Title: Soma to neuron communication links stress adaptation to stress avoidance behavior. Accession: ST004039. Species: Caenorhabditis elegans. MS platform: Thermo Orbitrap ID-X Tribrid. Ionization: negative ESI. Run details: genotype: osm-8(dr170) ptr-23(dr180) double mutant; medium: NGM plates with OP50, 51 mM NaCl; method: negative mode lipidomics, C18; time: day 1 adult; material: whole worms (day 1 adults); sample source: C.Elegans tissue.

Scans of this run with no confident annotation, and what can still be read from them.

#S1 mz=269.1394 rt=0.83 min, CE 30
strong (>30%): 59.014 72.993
Ion formula C14H21O5-; adduct and structure open. A better scan would help confirm this. (p = 0.95) The spectrum may be mixed.
Peak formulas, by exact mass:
- 59.014 C2H3O2-
- 72.993 C2HO3-

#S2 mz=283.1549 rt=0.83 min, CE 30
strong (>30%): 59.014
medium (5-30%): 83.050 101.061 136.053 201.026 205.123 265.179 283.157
Best ion formula, uncertain: C15H23O5-. (p = 0.68) The spectrum may be mixed.
Peak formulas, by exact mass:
- 59.014 C2H3O2-
- 83.050 C5H7O-
- 101.061 C5H9O2-
- 136.053 C8H8O2-•
- 205.123 C13H17O2- (loss of C2H6O3)
- 283.157 precursor

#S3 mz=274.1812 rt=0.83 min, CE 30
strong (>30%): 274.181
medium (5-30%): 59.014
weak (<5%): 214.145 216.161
Best ion formula, uncertain: C17H24NO2-. A better scan would help confirm this. (p = 0.88) The spectrum may be mixed.
Peak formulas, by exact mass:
- 59.014 C2H3O2-
- 274.181 precursor

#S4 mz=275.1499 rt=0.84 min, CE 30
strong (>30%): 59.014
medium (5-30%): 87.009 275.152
Best ion formula, uncertain: C13H23O6-. (p = 0.79) The spectrum may be mixed.
Peak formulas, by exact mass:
- 59.014 C2H3O2-
- 87.009 C3H3O3-
- 275.152 precursor

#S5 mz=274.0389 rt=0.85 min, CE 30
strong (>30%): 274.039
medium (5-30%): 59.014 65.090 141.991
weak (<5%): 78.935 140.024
Candidate ion formulas, none certain: C10H12NO6S- 0.39. The spectrum may be mixed.

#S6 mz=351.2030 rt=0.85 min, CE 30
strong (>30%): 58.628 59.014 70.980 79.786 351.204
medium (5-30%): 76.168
Best ion formula, uncertain: C16H31O8-. Another ion of the same compound would help confirm this. The spectrum may be mixed.

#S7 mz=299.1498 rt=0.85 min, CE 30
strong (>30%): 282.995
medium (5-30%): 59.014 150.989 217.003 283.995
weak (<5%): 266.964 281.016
Ion formula C15H23O6-; adduct and structure open. Another ion of the same compound would help confirm this. The spectrum may be mixed.

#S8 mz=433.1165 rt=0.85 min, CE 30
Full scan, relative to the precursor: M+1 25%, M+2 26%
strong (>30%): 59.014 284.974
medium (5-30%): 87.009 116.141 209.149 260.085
Not annotated.

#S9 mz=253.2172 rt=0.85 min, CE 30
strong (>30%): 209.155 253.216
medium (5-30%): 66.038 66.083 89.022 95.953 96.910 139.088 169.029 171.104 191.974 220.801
Tentatively the lipid FA 16:1 (C16H30O2, [M-H]-). (p = 0.56) The spectrum may be mixed.
Peak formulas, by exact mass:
- 209.155 C13H21O2- (loss of C3H8)
- 253.216 precursor

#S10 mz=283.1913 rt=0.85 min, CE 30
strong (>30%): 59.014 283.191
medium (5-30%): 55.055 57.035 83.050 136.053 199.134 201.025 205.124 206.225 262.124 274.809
Best ion formula, uncertain: C16H27O4-. (p = 0.60) The spectrum may be mixed.
Peak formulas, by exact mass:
- 55.055 C4H7-
- 57.035 C3H5O-
- 59.014 C2H3O2-
- 83.050 C5H7O-
- 199.134 C11H19O3- (loss of C5H8O)
- 205.124 C13H17O2- (loss of C3H10O2)
- 283.191 precursor

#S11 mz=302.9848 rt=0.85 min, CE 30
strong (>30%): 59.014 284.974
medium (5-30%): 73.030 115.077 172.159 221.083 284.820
Losses from the precursor: H2O to 284.974. Candidate ion formulas, none certain: C7H11O9S2- 0.12. The spectrum may be mixed.

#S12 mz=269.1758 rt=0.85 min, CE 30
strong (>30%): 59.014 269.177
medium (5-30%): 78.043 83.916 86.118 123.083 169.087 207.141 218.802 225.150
Best ion formula, uncertain: C15H25O4-. (p = 0.65) The spectrum may be mixed.
Peak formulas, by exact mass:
- 59.014 C2H3O2-
- 169.087 C9H13O3-
- 225.150 C13H21O3- (loss of C2H4O)
- 269.177 precursor

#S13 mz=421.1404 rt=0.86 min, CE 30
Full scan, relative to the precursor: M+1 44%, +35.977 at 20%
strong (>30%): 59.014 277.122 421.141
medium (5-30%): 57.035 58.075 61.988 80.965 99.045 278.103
Not annotated.

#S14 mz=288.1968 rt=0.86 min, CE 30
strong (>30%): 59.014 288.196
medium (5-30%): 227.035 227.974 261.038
Best ion formula, uncertain: C18H26NO2-. (p = 0.51) The spectrum may be mixed.
Peak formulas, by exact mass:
- 59.014 C2H3O2-
- 288.196 precursor

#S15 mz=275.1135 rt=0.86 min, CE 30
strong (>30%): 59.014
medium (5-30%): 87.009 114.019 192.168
Ion C12H19O7-, likely [M-H]- of C12H20O7; structure open. (p = 0.72) The spectrum may be mixed.
Peak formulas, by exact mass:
- 59.014 C2H3O2-
- 87.009 C3H3O3-

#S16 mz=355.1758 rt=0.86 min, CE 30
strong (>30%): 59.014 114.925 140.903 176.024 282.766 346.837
Best ion formula, uncertain: C18H27O7-. A better scan would help confirm this. Some main peaks are unassigned, so the spectrum may be mixed. The spectrum may be mixed.

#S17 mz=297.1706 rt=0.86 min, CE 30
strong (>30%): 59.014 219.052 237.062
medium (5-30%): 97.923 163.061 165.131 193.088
Ion formula C16H25O5-; adduct and structure open. A better scan would help confirm this. The spectrum may be mixed.

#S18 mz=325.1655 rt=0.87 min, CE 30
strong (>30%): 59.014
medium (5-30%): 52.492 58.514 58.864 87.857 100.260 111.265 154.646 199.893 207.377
Best ion formula, uncertain: C17H25O6-. A better scan would help confirm this. Some main peaks are unassigned, so the spectrum may be mixed. The spectrum may be mixed.

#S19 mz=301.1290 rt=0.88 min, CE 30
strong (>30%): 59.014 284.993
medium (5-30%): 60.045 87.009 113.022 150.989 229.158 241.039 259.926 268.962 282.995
Best ion formula, uncertain: C14H21O7-. A better scan would help confirm this. The spectrum may be mixed.
